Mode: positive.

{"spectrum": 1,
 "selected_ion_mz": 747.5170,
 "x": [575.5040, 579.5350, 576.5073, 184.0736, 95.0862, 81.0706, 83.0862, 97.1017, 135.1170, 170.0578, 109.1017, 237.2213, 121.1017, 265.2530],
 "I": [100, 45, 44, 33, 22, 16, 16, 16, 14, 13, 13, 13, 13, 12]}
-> Low-mass fragments fit 135.1170 C10H15+, 121.1017 C9H13+, 109.1017 C8H13+, 97.1017 C7H13+, 95.0862 C7H11+, 83.0862 C6H11+, 81.0706 C6H9+. Candidate ion formulas, none certain: C40H76O10P+ (100% of fragment height). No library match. Retention time: 15.6 min.

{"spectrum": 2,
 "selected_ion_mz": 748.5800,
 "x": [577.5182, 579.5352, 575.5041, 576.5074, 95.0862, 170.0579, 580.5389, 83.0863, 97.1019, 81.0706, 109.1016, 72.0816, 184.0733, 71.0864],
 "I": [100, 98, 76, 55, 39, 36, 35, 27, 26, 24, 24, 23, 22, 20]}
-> Low-mass fragments fit 109.1016 C8H13+, 97.1019 C7H13+, 95.0862 C7H11+, 83.0863 C6H11+, 81.0706 C6H9+, 72.0816 C4H10N+, 71.0864 C5H11+. Formula: undetermined. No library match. Retention time: 15.4 min.

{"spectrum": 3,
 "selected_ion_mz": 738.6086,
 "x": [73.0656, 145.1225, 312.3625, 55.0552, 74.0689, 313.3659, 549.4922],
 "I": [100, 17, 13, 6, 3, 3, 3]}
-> Low-mass fragments fit 73.0656 C4H9O+, 55.0552 C4H7+. Formula: undetermined. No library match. Retention time: 15.7 min.

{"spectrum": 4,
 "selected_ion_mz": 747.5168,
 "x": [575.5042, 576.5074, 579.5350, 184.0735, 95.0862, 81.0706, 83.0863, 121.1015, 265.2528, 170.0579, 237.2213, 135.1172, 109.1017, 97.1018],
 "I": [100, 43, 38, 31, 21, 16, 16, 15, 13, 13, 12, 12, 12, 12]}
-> Low-mass fragments fit 135.1172 C10H15+, 121.1015 C9H13+, 109.1017 C8H13+, 97.1018 C7H13+, 95.0862 C7H11+, 83.0863 C6H11+, 81.0706 C6H9+. Candidate ion formulas, none certain: C40H76O10P+ (97% of fragment height). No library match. Retention time: 15.2 min.

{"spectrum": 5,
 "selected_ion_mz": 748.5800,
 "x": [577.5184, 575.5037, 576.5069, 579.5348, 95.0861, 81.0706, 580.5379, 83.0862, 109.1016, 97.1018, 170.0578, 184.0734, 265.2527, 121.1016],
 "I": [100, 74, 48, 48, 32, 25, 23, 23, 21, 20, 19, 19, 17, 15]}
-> Low-mass fragments fit 121.1016 C9H13+, 109.1016 C8H13+, 97.1018 C7H13+, 95.0861 C7H11+, 83.0862 C6H11+, 81.0706 C6H9+. Formula: undetermined. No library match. Retention time: 15.3 min.

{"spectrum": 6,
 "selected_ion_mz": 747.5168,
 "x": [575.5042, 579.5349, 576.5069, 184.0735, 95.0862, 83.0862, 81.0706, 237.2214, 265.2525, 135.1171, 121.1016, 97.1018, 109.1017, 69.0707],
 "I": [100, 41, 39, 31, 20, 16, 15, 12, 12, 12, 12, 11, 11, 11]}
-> Low-mass fragments fit 135.1171 C10H15+, 121.1016 C9H13+, 109.1017 C8H13+, 97.1018 C7H13+, 95.0862 C7H11+, 83.0862 C6H11+, 81.0706 C6H9+, 69.0707 C5H9+. Candidate ion formulas, none certain: C40H76O10P+ (97% of fragment height). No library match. Retention time: 15.4 min.

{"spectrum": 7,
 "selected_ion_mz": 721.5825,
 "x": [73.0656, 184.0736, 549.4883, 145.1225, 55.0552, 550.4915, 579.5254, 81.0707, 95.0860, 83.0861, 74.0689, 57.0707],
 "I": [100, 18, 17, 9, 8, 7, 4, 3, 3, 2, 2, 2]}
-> Low-mass fragments fit 73.0656 C4H9O+, 55.0552 C4H7+. Formula: undetermined. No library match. Retention time: 15.2 min.

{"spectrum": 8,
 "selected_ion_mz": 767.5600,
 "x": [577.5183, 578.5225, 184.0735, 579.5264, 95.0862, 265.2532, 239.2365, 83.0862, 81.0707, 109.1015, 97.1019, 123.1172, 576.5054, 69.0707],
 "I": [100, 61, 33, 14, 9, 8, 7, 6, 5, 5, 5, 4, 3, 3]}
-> Low-mass fragments fit 109.1015 C8H13+, 95.0862 C7H11+, 83.0862 C6H11+, 81.0707 C6H9+. Formula: undetermined. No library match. Retention time: 15.6 min.

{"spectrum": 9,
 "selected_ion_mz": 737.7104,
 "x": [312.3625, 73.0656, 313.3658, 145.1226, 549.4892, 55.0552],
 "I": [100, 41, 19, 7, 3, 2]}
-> Candidate ion formulas, none certain: C46H93N2O4+ (78% of fragment height). Assuming C46H93N2O4+: main product ions: 312.3625 C21H46N+, 145.1226 C8H17O2+, 73.0656 C4H9O+. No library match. Retention time: 15.2 min.

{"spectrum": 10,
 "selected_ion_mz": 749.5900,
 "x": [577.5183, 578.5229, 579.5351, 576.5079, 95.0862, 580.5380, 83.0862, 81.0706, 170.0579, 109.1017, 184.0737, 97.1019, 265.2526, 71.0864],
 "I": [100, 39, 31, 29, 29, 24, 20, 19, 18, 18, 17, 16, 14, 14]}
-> Low-mass fragments fit 109.1017 C8H13+, 97.1019 C7H13+, 95.0862 C7H11+, 83.0862 C6H11+, 81.0706 C6H9+, 71.0864 C5H11+. Candidate ion formulas, none certain: C40H81N2O10+ (93% of fragment height). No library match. Retention time: 15.1 min.

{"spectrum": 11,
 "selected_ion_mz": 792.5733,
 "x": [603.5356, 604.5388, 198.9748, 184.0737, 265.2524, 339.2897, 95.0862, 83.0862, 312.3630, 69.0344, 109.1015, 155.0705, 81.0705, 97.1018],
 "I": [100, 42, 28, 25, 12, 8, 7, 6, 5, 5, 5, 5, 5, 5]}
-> Best ion formula, uncertain: C42H83NO10P+. Class: Glycerophospholipids. Confidence 0.89. Retention time: 15.6 min.
Peak formulas, by exact mass: 69.0344 C4H5O+; 81.0705 C6H9+; 83.0862 C6H11+; 95.0862 C7H11+; 97.1018 C7H13+; 109.1015 C8H13+; 155.0705 C8H11O3+; 184.0737 C5H15NO4P+; 265.2524 C18H33O+; 312.3630 C21H46N+; 339.2897 C21H39O3+; 603.5356 C39H71O4+

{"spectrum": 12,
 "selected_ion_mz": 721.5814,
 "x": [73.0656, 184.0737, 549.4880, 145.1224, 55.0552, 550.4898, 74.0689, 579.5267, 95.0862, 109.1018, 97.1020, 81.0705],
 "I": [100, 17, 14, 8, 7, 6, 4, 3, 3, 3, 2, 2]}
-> Low-mass fragments fit 73.0656 C4H9O+, 55.0552 C4H7+. Candidate ion formulas, none certain: C39H82N2O7P+ (96% of fragment height). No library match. Retention time: 15.5 min.

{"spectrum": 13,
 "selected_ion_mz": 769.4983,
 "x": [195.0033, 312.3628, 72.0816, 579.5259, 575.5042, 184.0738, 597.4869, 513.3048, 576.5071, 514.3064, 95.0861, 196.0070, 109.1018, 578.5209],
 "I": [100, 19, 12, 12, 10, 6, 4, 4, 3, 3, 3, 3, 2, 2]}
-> Best ion formula, uncertain: C40H75NaO10P+. Retention time: 15.7 min.
Peak formulas, by exact mass: 195.0033 C3H9NaO6P+

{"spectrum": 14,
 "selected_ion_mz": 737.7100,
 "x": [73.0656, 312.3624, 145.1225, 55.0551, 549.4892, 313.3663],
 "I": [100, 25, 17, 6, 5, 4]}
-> Low-mass fragments fit 73.0656 C4H9O+, 55.0551 C4H7+. Candidate ion formulas, none certain: C46H93N2O4+ (83% of fragment height). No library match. Retention time: 15.4 min.

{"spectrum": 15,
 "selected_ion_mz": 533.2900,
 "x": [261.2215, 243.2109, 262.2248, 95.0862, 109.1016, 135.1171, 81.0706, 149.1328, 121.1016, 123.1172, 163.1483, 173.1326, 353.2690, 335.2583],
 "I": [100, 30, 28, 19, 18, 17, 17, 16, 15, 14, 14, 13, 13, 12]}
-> Low-mass fragments fit 149.1328 C11H17+, 135.1171 C10H15+, 123.1172 C9H15+, 121.1016 C9H13+, 109.1016 C8H13+, 95.0862 C7H11+, 81.0706 C6H9+. Candidate ion formulas, none certain: C25H45N2O8S+ (100% of fragment height). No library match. Retention time: 15.5 min.

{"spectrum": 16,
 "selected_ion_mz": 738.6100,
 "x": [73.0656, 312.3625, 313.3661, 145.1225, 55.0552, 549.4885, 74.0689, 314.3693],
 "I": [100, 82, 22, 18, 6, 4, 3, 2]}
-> Low-mass fragments fit 73.0656 C4H9O+, 55.0552 C4H7+. Formula: undetermined. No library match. Retention time: 15.3 min.

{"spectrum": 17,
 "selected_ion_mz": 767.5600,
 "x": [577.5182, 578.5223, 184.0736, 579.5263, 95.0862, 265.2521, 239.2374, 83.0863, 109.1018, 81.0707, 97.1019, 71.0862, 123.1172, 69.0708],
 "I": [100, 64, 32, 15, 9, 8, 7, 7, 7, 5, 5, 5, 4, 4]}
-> Low-mass fragments fit 109.1018 C8H13+, 97.1019 C7H13+, 95.0862 C7H11+, 83.0863 C6H11+, 81.0707 C6H9+. Formula: undetermined. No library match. Retention time: 15.2 min.

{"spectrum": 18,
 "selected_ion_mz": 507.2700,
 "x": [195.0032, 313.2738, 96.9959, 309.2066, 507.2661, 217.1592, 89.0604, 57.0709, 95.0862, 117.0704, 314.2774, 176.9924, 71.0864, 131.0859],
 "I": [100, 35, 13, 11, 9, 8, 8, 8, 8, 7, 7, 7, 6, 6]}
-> Probably LPG 16:0, C22H45O9P, as [M+Na]+. Confidence 0.75. Retention time: 15.4 min.
Peak formulas, by exact mass: 57.0709 C4H9+; 71.0864 C5H11+; 89.0604 C4H9O2+; 95.0862 C7H11+; 117.0704 C9H9+; 131.0859 C10H11+; 176.9924 C3H7NaO5P+; 195.0032 C3H9NaO6P+; 217.1592 C15H21O+; 309.2066 C16H30NaO4+; 313.2738 C19H37O3+; 507.2661 precursor

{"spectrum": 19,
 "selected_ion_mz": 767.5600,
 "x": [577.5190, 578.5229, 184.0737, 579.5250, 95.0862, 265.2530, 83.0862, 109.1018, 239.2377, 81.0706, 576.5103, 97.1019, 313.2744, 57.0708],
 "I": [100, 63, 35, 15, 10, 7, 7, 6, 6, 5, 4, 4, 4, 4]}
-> Low-mass fragments fit 109.1018 C8H13+, 95.0862 C7H11+, 83.0862 C6H11+. Formula: undetermined. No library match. Retention time: 15.0 min.

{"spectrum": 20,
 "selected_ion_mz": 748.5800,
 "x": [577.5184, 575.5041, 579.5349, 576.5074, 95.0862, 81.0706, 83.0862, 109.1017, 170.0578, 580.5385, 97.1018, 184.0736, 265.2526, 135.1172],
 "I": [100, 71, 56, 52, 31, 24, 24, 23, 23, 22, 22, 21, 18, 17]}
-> Low-mass fragments fit 135.1172 C10H15+, 109.1017 C8H13+, 97.1018 C7H13+, 95.0862 C7H11+, 83.0862 C6H11+, 81.0706 C6H9+. Formula: undetermined. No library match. Retention time: 15.6 min.

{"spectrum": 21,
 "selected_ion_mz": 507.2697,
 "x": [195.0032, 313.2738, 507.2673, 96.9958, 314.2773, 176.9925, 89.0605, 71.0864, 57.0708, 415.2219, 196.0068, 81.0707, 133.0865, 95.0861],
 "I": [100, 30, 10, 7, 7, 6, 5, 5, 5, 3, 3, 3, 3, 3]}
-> Probably LPG 16:0, C22H45O9P, as [M+Na]+. Confidence 0.85. Retention time: 15.6 min.
Peak formulas, by exact mass: 57.0708 C4H9+; 71.0864 C5H11+; 89.0605 C4H9O2+; 176.9925 C3H7NaO5P+; 195.0032 C3H9NaO6P+; 313.2738 C19H37O3+; 507.2673 precursor

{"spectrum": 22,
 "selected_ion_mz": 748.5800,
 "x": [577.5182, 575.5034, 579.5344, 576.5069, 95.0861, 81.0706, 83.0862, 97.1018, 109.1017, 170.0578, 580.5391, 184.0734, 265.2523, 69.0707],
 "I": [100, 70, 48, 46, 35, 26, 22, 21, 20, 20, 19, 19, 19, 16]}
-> Low-mass fragments fit 109.1017 C8H13+, 97.1018 C7H13+, 95.0861 C7H11+, 83.0862 C6H11+, 81.0706 C6H9+, 69.0707 C5H9+. Formula: undetermined. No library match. Retention time: 15.2 min.

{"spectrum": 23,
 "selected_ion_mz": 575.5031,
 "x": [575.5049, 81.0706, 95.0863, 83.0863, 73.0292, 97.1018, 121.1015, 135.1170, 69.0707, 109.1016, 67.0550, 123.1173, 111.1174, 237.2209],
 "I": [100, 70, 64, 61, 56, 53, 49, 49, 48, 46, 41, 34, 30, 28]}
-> Best ion formula, uncertain: C37H67O4+. Class: Glycerolipids. Confidence 0.78. Retention time: 15.2 min.
Peak formulas, by exact mass: 67.0550 C5H7+; 69.0707 C5H9+; 73.0292 C3H5O2+; 81.0706 C6H9+; 83.0863 C6H11+; 95.0863 C7H11+; 97.1018 C7H13+; 109.1016 C8H13+; 111.1174 C8H15+; 121.1015 C9H13+; 123.1173 C9H15+; 135.1170 C10H15+; 237.2209 C16H29O+; 575.5049 precursor

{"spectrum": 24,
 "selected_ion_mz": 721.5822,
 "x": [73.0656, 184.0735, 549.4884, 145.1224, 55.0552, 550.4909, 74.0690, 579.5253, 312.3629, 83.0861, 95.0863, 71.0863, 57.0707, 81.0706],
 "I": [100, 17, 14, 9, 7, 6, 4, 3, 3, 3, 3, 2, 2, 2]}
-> Low-mass fragments fit 73.0656 C4H9O+, 55.0552 C4H7+. Formula: undetermined. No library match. Retention time: 15.7 min.

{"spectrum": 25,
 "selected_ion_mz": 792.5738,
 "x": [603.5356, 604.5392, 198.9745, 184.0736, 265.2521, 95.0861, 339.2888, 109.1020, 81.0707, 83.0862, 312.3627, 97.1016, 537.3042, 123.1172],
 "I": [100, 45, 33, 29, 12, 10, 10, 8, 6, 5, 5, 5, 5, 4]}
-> Best ion formula, uncertain: C42H83NO10P+. Confidence 0.89. Retention time: 15.2 min.
Peak formulas, by exact mass: 81.0707 C6H9+; 83.0862 C6H11+; 95.0861 C7H11+; 97.1016 C7H13+; 109.1020 C8H13+; 123.1172 C9H15+; 184.0736 C5H15NO4P+; 265.2521 C18H33O+; 312.3627 C21H46N+; 339.2888 C21H39O3+; 603.5356 C39H71O4+

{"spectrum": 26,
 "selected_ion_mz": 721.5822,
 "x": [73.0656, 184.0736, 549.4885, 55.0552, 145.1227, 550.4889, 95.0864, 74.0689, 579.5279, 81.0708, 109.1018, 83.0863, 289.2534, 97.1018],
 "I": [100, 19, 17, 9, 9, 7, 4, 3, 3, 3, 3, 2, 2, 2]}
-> Low-mass fragments fit 73.0656 C4H9O+, 55.0552 C4H7+. Formula: undetermined. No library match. Retention time: 15.4 min.

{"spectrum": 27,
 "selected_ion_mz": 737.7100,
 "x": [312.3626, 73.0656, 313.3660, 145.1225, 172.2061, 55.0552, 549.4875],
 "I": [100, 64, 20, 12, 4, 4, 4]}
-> Low-mass fragments fit 73.0656 C4H9O+. Candidate ion formulas, none certain: C46H93N2O4+ (80% of fragment height). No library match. Retention time: 15.1 min.

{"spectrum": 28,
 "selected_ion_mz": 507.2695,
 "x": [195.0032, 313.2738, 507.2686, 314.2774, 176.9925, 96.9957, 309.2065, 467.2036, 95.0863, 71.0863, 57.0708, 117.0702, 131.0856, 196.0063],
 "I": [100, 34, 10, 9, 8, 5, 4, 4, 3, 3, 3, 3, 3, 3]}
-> Probably LPG 16:0, C22H45O9P, as [M+Na]+. Confidence 0.86. Retention time: 15.2 min.
Peak formulas, by exact mass: 176.9925 C3H7NaO5P+; 195.0032 C3H9NaO6P+; 313.2738 C19H37O3+; 507.2686 precursor

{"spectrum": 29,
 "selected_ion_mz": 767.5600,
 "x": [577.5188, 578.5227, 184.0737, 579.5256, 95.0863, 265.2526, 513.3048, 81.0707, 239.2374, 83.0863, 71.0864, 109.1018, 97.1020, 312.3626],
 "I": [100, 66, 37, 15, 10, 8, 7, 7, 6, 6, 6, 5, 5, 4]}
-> Low-mass fragments fit 109.1018 C8H13+, 95.0863 C7H11+, 83.0863 C6H11+, 81.0707 C6H9+, 71.0864 C5H11+. Formula: undetermined. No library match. Retention time: 15.7 min.

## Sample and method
Organism: Nostoc punctiforme
Instrument: Q Exactive
Preparation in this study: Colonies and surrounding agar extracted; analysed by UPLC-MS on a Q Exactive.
Sample metadata: strain: ATCC 29133 (PCC 73102); extract: colony and surrounding agar; genotype: pks2 knockout
Data set: Nostoc punctiforme ATCC 29133
